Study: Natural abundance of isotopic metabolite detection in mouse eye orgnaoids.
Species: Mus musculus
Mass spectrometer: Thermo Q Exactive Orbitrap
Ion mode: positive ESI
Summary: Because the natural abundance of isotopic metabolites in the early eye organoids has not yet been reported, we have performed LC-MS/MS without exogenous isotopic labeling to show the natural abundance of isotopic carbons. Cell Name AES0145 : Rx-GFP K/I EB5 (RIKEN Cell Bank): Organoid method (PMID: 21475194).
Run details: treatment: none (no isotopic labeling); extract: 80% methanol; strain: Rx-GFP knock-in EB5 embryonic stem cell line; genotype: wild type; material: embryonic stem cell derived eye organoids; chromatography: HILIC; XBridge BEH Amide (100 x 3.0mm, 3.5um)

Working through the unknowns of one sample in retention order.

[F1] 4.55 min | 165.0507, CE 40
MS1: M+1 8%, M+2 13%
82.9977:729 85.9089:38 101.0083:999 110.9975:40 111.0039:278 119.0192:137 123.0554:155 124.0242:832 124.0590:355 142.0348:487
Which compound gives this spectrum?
Reads as magnesium adduct ion (MgC6H9N2O2+). Confidence 0.87.

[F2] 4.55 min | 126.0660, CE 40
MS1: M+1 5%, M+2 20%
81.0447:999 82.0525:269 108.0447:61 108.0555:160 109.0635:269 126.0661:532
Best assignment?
[M+H]+ of C5H7N3O; best candidate, uncertain: (NE)-N-[2-(1H-imidazol-5-yl)ethylidene]hydroxylamine, ON=CCc1cnc[nH]1. Confidence 0.56.
Peak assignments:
- 126.0661: C5H8N3O+ (precursor)
- 109.0635: C5H7N3+•
- 108.0555: C5H6N3+
- 81.0447: C4H5N2+
Structure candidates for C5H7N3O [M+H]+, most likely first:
- (NE)-N-[2-(1H-imidazol-5-yl)ethylidene]hydroxylamine, ON=CCc1cnc[nH]1 (56%)
- other (44%)

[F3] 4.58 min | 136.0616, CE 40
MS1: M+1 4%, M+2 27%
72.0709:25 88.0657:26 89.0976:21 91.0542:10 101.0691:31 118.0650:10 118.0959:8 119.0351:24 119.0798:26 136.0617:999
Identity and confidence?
Composition C5H6N5+; not identified further.

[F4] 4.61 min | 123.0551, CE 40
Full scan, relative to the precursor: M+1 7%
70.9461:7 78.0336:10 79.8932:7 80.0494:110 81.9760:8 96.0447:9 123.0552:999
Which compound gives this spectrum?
Likely Nicotinamide, NC(=O)c1cccnc1 or a close isomer (C6H6N2O, [M+H]+). Confidence 0.71.
Peak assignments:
- 123.0552: C6H7N2O+ (precursor)
- 96.0447: C5H6NO+
- 80.0494: C5H6N+
- 78.0336: C5H4N+
Structure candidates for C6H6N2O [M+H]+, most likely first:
- Nicotinamide, NC(=O)c1cccnc1 (44%)
- other (56%)

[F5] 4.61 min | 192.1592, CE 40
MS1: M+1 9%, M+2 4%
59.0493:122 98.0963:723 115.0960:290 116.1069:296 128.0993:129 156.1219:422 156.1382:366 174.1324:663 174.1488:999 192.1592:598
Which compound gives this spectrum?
Likely Triisopropanolamine, CC(O)CN(CC(C)O)CC(C)O (C9H21NO3, [M+H]+). Confidence 0.84.
Peak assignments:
- 192.1592: C9H22NO3+ (precursor)
- 174.1488: C9H20NO2+
- 156.1382: C9H18NO+
- 116.1069: C6H14NO+
- 98.0963: C6H12N+
- 59.0493: C3H7O+
Structure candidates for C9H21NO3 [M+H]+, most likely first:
- Triisopropanolamine, CC(O)CN(CC(C)O)CC(C)O (84%)
- other (16%)

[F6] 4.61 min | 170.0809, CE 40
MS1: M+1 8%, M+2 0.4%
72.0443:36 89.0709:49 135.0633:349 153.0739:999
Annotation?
Tentative composition C8H12NO3+. This ion alone may not settle the call. Some main peaks are unassigned, so the spectrum may be mixed.

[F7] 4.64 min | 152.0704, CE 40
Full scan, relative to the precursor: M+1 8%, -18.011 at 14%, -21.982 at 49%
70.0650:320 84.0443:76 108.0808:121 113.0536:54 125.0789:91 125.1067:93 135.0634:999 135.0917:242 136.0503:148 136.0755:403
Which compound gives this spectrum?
Tentative composition C8H10NO2+. Some main peaks are unassigned, so the spectrum may be mixed.

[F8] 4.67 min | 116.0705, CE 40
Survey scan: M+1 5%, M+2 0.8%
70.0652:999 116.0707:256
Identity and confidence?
Composition C5H10NO2+; not identified further. This scan alone may not settle the call. Confidence 0.98.
Peak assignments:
- 116.0707: C5H10NO2+ (precursor)
- 70.0652: C4H8N+
Structure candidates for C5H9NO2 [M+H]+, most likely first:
- Proline, O=C(O)C1CCCN1 (31%)
- Allylglycine, C=CCC(N)C(=O)O (3%)
- other (66%)
